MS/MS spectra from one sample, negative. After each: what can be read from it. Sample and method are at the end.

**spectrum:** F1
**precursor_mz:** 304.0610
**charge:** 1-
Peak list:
74.025 0.54 "C2H4NO2-", 80.965 0.22 "HO3S-", 113.036 0.24 "C4H5N2O2-", 125.036 0.26 "C5H5N2O2-", 128.035 0.49 "C5H6NO3-", 143.046 0.57 "C5H7N2O3-", 155.083 0.33 "C7H11N2O2-", 160.007 0.76 "C5H6NO3S-", 165.067 0.58 "C8H9N2O2-", 181.062 0.26 "C8H9N2O3-"
202.079 0.33, 209.057 0.27 "C9H9N2O4- (CH5NO2S lost)", 225.052 1.00 "C9H9N2O5- (CH5NOS lost)", 253.046 0.59 "C10H9N2O6- (H5NS lost)"
//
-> Best ion formula, uncertain: C10H14N3O6S-. A better scan would help confirm this. Observed at 299 s. CE 30.

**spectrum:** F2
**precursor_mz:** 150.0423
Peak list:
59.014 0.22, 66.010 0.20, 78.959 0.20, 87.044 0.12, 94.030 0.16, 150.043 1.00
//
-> Best ion formula, uncertain: C5H4N5O-. Observed at 299 s. CE 30.

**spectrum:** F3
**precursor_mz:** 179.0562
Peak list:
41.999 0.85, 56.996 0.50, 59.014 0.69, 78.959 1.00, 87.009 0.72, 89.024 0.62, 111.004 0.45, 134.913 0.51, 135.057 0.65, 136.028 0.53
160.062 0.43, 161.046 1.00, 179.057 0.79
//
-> Ion formula C6H11O6-; adduct and structure open. The spectrum may be mixed. Observed at 300 s. CE 30.

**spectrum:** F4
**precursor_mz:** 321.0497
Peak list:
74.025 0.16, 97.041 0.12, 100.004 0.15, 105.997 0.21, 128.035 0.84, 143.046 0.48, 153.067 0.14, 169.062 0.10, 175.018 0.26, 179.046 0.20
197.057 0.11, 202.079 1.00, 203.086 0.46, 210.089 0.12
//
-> Low-mass fragments fit 153.067 C7H9N2O2-, 143.046 C5H7N2O3-, 128.035 C5H6NO3-, 100.004 C3H2NO3-, 97.041 C4H5N2O-, 74.025 C2H4NO2-. Commonly read as 74.025 (glycinate), though other structures fit. The spectrum may be mixed. Observed at 300 s. CE 30.

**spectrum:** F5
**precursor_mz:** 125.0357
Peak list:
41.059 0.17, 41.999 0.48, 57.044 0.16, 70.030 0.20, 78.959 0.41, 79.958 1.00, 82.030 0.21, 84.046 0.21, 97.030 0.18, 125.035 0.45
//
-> Likely formula C5H6N2O2 ([M-H]-, ion C5H5N2O2-). The spectrum may be mixed. Observed at 300 s. CE 30.

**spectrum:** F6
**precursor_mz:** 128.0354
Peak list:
85.030 1.00 "C4H5O2- (HNCO lost)", 128.035 0.06 "C5H6NO3- (precursor)"
//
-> Ion formula C5H6NO3-; adduct and structure open. A better scan would help confirm this. Observed at 300 s. CE 30.

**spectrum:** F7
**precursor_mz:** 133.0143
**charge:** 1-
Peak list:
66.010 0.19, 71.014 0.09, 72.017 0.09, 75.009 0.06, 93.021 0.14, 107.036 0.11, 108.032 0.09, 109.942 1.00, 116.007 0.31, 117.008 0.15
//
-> Ion formula C4H5O5-; adduct and structure open. Much of the strong signal is not assigned to this ion. Observed at 300 s. CE 30.

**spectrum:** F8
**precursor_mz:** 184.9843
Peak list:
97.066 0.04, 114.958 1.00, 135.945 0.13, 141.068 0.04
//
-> Likely inorganic or metal-containing ion. The spectrum may be mixed. Observed at 300 s. CE 30.

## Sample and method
Acquired on: Thermo Orbitrap Exploris 120
Sample: run type: pooled QC; chromatography: HILIC; ACQUITY UPLC BEH Amide (150 x 2.1 mm, 1.7 μm); material: Tumor cells
Study: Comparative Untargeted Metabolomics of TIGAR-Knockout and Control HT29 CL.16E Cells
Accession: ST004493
